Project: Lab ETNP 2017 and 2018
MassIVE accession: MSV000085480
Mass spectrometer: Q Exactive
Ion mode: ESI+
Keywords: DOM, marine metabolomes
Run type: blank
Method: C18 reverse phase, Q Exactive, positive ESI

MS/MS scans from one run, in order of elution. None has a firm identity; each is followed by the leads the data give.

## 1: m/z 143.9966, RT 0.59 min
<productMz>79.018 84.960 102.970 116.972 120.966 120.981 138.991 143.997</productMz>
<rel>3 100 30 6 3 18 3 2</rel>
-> Likely inorganic or metal-containing ion. Confidence 0.80.

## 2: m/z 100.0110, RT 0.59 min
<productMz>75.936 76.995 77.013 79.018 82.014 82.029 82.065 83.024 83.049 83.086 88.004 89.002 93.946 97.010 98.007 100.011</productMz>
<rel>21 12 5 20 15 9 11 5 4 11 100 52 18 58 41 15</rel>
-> No confident formula. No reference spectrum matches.

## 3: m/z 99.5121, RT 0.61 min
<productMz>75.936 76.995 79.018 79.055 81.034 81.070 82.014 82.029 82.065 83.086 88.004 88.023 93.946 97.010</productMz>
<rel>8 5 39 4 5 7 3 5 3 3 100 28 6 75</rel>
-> No confident formula. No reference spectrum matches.

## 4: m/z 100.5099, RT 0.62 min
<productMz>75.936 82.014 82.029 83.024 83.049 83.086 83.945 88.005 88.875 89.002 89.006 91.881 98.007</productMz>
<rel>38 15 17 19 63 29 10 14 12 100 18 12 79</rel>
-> No confident formula. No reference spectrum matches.

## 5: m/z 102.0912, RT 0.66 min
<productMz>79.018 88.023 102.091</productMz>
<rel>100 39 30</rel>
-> Tentative composition C5H12NO+. Much of the strong signal is not assigned to this ion.

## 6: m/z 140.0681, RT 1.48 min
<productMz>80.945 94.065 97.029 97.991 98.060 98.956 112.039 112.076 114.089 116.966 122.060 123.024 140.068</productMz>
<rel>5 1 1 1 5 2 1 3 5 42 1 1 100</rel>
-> Likely inorganic or metal-containing ion. Confidence 0.80.

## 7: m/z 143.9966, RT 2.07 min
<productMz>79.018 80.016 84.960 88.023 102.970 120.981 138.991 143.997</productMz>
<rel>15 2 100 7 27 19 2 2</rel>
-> Probably not a sample metabolite as such: calcium adduct ion, CaC3H6NO3+. Confidence 0.58.

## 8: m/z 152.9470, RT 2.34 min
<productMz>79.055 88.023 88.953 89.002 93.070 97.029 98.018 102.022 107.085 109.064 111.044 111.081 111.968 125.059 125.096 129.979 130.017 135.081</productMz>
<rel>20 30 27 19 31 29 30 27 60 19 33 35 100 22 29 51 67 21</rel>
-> No confident formula. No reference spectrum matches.

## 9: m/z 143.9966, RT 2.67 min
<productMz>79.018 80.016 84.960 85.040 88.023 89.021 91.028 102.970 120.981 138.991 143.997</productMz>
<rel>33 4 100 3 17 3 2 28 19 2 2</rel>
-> Probably not a sample metabolite as such: calcium adduct ion, CaC3H6NO3+. Confidence 0.58.

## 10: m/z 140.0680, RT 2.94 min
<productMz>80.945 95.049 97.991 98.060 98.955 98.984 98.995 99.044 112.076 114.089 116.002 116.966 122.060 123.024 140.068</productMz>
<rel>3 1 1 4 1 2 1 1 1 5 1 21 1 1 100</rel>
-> Likely inorganic or metal-containing ion. Confidence 0.80.

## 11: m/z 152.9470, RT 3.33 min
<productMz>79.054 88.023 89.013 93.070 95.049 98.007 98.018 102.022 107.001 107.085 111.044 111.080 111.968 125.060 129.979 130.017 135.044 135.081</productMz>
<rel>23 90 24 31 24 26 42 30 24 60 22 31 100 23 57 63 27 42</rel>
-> No confident formula. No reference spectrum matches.

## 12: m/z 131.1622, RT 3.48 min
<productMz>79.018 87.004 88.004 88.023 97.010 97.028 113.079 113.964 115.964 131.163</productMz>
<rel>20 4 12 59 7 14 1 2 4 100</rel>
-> No confident formula. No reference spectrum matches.

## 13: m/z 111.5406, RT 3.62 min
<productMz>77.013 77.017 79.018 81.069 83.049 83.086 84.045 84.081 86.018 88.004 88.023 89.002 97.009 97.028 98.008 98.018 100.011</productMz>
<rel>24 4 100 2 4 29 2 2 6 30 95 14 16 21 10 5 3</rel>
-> No confident formula. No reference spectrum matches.

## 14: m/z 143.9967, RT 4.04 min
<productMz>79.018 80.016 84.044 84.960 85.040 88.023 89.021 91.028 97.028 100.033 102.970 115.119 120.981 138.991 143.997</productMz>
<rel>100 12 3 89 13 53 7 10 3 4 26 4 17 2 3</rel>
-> By mass alone: 79.018 C5H3O+. No confident formula. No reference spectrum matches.

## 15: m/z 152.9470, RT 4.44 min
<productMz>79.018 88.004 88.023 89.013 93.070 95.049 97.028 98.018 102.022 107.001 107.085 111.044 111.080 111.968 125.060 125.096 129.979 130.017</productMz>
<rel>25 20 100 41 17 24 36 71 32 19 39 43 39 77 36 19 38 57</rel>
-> No confident formula. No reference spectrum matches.
